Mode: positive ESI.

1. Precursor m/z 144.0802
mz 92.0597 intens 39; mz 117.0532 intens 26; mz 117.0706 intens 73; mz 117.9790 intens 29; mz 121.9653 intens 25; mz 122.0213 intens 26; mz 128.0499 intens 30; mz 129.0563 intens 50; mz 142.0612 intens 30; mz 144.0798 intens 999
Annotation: Best ion formula, uncertain: C10H10N+. Possibly formed in the source. It comes off at 0.6 min.

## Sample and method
Organism or sample type: Homo sapiens
Instrument: maXis
Sample: extract: 90% ethanol-water; material: feces (swab extract)
Project: AMG Veg 500 09222016
